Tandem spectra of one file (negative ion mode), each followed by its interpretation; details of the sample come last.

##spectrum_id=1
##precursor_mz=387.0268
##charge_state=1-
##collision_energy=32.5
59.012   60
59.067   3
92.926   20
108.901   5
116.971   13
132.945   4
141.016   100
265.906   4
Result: Likely salt cluster ion: C10H15O10Na4-. (p = 0.85). Retention time: 18 s.

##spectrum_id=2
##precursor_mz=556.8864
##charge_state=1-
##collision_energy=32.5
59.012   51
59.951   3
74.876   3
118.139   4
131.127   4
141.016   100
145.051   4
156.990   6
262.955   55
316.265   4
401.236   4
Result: Likely salt cluster ion: C8H7O14ClF3Na6-. (p = 0.61). Retention time: 19 s.

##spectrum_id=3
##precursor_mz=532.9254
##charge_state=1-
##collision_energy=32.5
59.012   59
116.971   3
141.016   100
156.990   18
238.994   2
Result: Ranked ion formulas (unconfirmed): C12H8BrF2N4O13- 0.14. Retention time: 19 s.

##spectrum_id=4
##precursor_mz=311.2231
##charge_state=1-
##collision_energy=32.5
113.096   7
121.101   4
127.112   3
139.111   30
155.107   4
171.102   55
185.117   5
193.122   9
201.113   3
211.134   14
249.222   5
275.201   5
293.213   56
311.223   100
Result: Composition C18H31O4-; not identified further. (p = 1.00). Retention time: 44 s.
Fragment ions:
  127.112: C8H15O-
  139.111: C9H15O-
  155.107: C9H15O2-
  171.102: C9H15O3-
  185.117: C10H17O3-
  193.122: C12H17O2-
  201.113: C10H17O4-
  211.134: C12H19O3-
  249.222: C17H29O-
  275.201: C18H27O2-
  311.223: C18H31O4- precursor

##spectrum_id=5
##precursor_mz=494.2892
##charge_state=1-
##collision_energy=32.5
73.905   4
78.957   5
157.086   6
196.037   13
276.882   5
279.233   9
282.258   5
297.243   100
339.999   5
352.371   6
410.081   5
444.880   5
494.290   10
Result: Ranked ion formulas (unconfirmed): C23H45NO8P- 0.45. Retention time: 91 s.

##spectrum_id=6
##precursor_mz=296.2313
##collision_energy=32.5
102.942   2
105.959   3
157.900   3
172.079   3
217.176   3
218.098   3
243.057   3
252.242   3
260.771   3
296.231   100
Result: Composition C18H31O3-; not identified further. The selected precursor is its M+1 isotope peak. Retention time: 100 s.

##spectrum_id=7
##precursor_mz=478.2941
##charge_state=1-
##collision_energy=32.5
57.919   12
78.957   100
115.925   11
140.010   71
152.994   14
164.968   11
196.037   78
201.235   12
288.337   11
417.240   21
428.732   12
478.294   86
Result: Tentative composition C23H45NO7P-. Retention time: 102 s.

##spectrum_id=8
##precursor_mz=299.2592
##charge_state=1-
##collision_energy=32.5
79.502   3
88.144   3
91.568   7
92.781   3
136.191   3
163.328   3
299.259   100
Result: Tentative composition C18H35O3-. This scan alone may not settle the call. Retention time: 110 s.

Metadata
Organism: Homo sapiens
Mass spectrometer: Thermo Q Exactive Orbitrap
Preparation in this study: 10 uL whole blood extracted with 90 uL cold methanol, vortexed, centrifuged. Reversed-phase C18 (Kinetex), Q Exactive Orbitrap, positive and negative modes, full MS 125-1500 m/z, top 10 data-dependent MS2.
Study design: Untargeted lipidomics of whole blood from patients with maple syrup urine disease (MSUD), MSUD patients after liver transplantation, and healthy controls. The study asks how blood lipid profiles differ between these groups.
Clinical group: healthy control
Material: whole blood
Extract: methanol
Method: reversed-phase C18, negative mode
Project: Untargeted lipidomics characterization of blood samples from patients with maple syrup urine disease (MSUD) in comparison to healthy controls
